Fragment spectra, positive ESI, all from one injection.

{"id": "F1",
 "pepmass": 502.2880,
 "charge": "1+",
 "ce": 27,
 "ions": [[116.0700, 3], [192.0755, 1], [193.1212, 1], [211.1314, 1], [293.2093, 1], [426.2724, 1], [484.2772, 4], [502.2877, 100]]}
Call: Neutral losses: H2O to 484.2772. Low-mass fragments fit 116.0700 C5H10NO2+. Ranked ion formulas (unconfirmed): C27H40N3O6+ (100% of fragment height); C25H41N3NaO6+ (100% of fragment height). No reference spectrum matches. Elutes at 0.9 min.

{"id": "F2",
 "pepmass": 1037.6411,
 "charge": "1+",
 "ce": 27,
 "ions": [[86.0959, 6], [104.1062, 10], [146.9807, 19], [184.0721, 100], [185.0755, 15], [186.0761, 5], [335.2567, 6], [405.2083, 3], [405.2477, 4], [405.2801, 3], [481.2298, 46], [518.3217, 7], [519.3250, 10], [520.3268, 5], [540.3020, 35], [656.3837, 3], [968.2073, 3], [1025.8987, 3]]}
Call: Low-mass fragments fit 104.1062 C5H14NO+, 86.0959 C5H12N+. No formula scored well. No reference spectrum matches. Elutes at 1.8 min.

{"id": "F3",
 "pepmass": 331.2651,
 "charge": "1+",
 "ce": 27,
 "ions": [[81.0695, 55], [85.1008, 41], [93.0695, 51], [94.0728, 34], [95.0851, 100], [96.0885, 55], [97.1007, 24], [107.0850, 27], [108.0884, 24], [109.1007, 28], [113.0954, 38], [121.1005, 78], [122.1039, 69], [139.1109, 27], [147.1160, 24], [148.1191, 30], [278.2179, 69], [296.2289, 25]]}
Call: Low-mass fragments fit 121.1005 C9H13+, 109.1007 C8H13+, 107.0850 C8H11+, 97.1007 C7H13+, 95.0851 C7H11+, 93.0695 C7H9+, 85.1008 C6H13+, 81.0695 C6H9+. No formula scored well. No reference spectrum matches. Elutes at 1.5 min.

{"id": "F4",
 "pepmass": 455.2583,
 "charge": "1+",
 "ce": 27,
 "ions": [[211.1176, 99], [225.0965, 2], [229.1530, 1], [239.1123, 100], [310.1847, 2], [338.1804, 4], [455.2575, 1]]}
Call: No formula scored well. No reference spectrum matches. Elutes at 0.8 min.

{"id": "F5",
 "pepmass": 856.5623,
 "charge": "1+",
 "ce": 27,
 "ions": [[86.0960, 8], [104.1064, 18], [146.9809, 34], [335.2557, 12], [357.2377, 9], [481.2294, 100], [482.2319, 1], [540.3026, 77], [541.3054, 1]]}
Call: Low-mass fragments fit 104.1064 C5H14NO+, 86.0960 C5H12N+. No formula scored well. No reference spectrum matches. Elutes at 1.8 min.

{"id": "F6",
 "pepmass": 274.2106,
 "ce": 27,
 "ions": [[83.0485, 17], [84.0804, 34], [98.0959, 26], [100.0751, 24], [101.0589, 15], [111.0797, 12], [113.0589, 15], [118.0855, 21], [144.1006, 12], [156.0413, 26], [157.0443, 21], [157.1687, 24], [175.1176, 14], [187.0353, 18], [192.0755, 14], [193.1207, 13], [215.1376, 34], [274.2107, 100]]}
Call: Low-mass fragments fit 157.1687 C9H21N2+, 118.0855 C5H12NO2+, 98.0959 C6H12N+, 84.0804 C5H10N+. No formula scored well. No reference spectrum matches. The spectrum may be mixed. Elutes at 0.8 min.

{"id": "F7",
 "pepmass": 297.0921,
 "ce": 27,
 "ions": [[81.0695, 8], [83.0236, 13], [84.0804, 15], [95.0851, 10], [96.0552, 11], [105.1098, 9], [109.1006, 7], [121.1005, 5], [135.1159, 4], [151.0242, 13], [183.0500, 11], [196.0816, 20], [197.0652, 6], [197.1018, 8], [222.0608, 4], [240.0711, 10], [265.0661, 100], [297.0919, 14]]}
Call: Neutral losses: CH4O to 265.0661. Low-mass fragments fit 109.1006 C8H13+, 95.0851 C7H11+, 84.0804 C5H10N+, 83.0236 C3H3N2O+, 81.0695 C6H9+. No formula scored well. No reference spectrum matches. The spectrum may be mixed. Elutes at 0.8 min.

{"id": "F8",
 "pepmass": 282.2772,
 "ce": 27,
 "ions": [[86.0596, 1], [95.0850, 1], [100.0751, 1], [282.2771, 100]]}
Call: Best ion formula, uncertain: C18H36NO+. Confidence 0.67. Elutes at 2.1 min.
Peak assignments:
  m/z 86.0596 C4H8NO+
  m/z 95.0850 C7H11+
  m/z 100.0751 C5H10NO+
  m/z 282.2771 C18H36NO+ precursor

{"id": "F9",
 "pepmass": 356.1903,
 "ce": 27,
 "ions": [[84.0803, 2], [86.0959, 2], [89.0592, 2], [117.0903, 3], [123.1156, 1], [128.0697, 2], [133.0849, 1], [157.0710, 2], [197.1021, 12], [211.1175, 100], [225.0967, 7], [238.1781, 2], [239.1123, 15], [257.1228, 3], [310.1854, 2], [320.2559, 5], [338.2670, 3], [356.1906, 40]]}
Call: Ranked ion formulas (unconfirmed): C14H30NO9+ (81% of fragment height); C18H30NO4S+ (81% of fragment height). Assuming C14H30NO9+: main product ions: 239.1123 C9H19O7+, 225.0967 C8H17O7+, 211.1175 C8H19O6+, 197.1021 C7H17O6+. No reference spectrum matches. Elutes at 0.8 min.

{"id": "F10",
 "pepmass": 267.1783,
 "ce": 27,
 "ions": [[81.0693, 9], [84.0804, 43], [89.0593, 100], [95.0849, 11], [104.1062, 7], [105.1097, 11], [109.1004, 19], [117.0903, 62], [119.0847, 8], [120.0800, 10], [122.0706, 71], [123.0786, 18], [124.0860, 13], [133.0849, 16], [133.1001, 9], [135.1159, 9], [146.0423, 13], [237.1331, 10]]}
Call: Low-mass fragments fit 135.1159 C10H15+, 133.1001 C10H13+, 119.0847 C9H11+, 109.1004 C8H13+, 104.1062 C5H14NO+, 95.0849 C7H11+, 89.0593 C4H9O2+, 84.0804 C5H10N+, 81.0693 C6H9+. No formula scored well. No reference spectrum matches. The spectrum may be mixed. Elutes at 0.8 min.

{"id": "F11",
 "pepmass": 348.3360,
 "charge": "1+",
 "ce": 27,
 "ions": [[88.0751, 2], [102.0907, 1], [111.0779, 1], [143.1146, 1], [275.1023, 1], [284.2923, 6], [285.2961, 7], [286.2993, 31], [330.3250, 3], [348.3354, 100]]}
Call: Neutral losses: H2O to 330.3250. Low-mass fragments fit 88.0751 C4H10NO+. No formula scored well. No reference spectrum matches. Elutes at 1.7 min.

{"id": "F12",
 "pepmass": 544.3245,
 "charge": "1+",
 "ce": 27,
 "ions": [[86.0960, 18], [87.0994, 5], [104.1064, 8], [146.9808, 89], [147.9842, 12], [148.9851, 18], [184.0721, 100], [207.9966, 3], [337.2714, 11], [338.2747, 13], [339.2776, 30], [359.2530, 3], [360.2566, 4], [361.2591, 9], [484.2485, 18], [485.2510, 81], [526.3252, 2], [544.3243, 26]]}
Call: Neutral losses: C3H9N to 485.2510. Low-mass fragments fit 104.1064 C5H14NO+, 86.0960 C5H12N+. No formula scored well. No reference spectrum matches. Elutes at 2.2 min.

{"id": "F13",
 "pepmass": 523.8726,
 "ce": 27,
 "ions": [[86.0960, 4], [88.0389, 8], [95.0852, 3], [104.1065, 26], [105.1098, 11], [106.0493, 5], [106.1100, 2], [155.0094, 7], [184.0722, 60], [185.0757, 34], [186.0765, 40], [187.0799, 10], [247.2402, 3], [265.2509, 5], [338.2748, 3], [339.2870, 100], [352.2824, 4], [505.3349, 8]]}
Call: Low-mass fragments fit 106.0493 C3H8NO3+, 104.1065 C5H14NO+, 88.0389 C3H6NO2+. No formula scored well. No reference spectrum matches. The spectrum may be mixed. Elutes at 2.6 min.

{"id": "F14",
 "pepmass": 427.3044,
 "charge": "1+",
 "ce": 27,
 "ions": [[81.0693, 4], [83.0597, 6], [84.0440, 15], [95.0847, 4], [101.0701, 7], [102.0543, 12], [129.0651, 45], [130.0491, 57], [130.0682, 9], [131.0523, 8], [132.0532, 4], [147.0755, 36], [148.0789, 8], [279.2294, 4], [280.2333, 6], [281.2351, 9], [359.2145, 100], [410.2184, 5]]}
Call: Low-mass fragments fit 130.0491 C5H8NO3+, 102.0543 C4H8NO2+, 101.0701 C4H9N2O+, 84.0440 C4H6NO+, 83.0597 C4H7N2+. No formula scored well. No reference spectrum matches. The spectrum may be mixed. Elutes at 1.4 min.

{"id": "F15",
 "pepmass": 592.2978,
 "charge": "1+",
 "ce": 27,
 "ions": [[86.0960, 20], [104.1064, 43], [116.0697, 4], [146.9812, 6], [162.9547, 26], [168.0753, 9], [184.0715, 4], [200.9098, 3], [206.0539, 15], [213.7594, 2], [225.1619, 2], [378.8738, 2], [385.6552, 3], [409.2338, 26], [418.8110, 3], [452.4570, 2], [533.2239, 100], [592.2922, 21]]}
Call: Neutral losses: C3H9N to 533.2239. Low-mass fragments fit 104.1064 C5H14NO+, 86.0960 C5H12N+. No formula scored well. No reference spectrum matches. Elutes at 0.9 min.

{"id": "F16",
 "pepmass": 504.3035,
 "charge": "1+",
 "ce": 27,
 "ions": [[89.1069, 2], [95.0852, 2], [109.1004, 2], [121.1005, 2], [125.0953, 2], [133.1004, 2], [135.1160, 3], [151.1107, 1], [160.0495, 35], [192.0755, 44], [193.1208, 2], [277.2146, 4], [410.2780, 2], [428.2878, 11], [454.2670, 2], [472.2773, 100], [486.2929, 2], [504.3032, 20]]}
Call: Neutral losses: CH4O to 472.2773. Ranked ion formulas (unconfirmed): C27H42N3O6+ (100% of fragment height). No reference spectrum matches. Elutes at 1.2 min.

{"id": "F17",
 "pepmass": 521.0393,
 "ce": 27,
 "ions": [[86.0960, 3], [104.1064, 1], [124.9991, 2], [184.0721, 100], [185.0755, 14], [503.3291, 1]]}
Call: Ranked ion formulas (unconfirmed): C12H18N4O17P+ (94% of fragment height). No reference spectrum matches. Elutes at 2.4 min.

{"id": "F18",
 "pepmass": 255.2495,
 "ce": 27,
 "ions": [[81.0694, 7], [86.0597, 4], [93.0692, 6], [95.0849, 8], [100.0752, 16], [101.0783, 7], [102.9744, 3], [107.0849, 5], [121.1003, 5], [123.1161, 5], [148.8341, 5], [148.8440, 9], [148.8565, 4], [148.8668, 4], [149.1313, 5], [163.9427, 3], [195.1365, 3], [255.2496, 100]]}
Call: Best ion formula, uncertain: C16H32NO+. What was isolated is the M+1 isotope of that ion. Confidence 0.65. Elutes at 1.4 min.

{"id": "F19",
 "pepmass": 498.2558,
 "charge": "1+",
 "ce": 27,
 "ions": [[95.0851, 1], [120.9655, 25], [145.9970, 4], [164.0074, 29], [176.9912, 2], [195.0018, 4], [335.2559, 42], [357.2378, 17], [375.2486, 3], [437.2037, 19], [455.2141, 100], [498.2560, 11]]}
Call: Likely the lipid LPE 18:3 (C23H42NO7P, [M+Na]+). This ion alone may not settle the call. Confidence 0.84. Elutes at 1.8 min.
Peak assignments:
  m/z 164.0074 C2H8NNaO4P+
  m/z 357.2378 C21H34NaO3+
  m/z 437.2037 C21H35NaO6P+ loss of C2H7NO
  m/z 455.2141 C21H37NaO7P+ loss of C2H5N
  m/z 498.2560 C23H42NNaO7P+ precursor

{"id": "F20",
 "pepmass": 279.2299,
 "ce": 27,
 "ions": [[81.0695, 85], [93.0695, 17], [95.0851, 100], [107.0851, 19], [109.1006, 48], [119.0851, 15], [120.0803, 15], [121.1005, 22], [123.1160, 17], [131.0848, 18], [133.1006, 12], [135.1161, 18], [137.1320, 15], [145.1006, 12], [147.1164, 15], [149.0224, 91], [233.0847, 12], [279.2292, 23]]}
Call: Low-mass fragments fit 147.1164 C11H15+, 137.1320 C10H17+, 135.1161 C10H15+, 133.1006 C10H13+, 123.1160 C9H15+, 121.1005 C9H13+, 119.0851 C9H11+, 109.1006 C8H13+, 107.0851 C8H11+, 95.0851 C7H11+, 93.0695 C7H9+, 81.0695 C6H9+. No formula scored well. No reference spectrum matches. Elutes at 0.9 min.

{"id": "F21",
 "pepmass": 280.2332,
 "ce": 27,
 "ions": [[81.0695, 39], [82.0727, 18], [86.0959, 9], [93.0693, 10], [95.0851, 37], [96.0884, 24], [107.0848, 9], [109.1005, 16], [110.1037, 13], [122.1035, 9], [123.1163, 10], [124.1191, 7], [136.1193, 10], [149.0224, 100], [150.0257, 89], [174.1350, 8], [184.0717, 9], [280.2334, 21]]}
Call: Best ion formula, uncertain: C18H31O2+. What was isolated is the M+1 isotope of that ion. Elutes at 2.2 min.

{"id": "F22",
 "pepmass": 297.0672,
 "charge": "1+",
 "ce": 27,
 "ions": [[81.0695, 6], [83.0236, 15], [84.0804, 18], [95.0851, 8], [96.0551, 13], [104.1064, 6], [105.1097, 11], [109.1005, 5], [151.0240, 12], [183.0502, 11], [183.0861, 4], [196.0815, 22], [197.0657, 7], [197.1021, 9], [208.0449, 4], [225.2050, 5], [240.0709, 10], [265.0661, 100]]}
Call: Best ion formula, uncertain: C8H20KNO6P+. What was isolated is the M+1 isotope of that ion. The spectrum may be mixed. Elutes at 0.8 min.

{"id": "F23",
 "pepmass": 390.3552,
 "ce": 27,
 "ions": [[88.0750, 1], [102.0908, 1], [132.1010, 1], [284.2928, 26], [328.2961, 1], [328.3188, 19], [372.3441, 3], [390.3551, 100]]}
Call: Best ion formula, uncertain: C22H48NO4+. Confidence 0.60. Elutes at 1.6 min.
Peak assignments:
  m/z 284.2928 C18H38NO+
  m/z 328.3188 C20H42NO2+ loss of C2H6O2
  m/z 372.3441 C22H46NO3+ loss of H2O
  m/z 390.3551 C22H48NO4+ precursor
Possible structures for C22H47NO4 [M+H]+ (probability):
  CCCCCCCCCCCCCCN(CCOCCO)CCOCCO 0.26
  not listed 0.74

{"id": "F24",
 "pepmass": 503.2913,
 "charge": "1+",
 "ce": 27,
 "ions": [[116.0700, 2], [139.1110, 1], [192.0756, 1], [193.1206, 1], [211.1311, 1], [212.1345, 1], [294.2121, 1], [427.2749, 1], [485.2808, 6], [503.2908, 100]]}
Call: Neutral losses: H2O to 485.2808. Low-mass fragments fit 116.0700 C5H10NO2+. Ranked ion formulas (unconfirmed): C28H43N2O4S+ (100% of fragment height). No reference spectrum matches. Elutes at 1.0 min.

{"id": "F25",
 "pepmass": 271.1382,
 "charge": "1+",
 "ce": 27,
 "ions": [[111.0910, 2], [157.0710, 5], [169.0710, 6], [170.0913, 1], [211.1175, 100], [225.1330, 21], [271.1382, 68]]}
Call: Neutral losses: CH2O2 to 225.1330. Ranked ion formulas (unconfirmed): C10H23O8+ (78% of fragment height); C11H19N4O4+ (100% of fragment height). The first would be C10H22O8 as [M+H]+. Assuming C10H23O8+: main product ions: 225.1330 C9H21O6+, 211.1175 C8H19O6+, 169.0710 C5H13O6+. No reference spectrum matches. Elutes at 0.8 min.

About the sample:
Organism: Helicoverpa armigera
Acquired on: Thermo Fusion Tribrid Orbitrap
Method: positive mode
Time: mid response (12-24 h)
Material: whole larvae
Medium: artificial diet
Treatment: artificial diet (control)
Sample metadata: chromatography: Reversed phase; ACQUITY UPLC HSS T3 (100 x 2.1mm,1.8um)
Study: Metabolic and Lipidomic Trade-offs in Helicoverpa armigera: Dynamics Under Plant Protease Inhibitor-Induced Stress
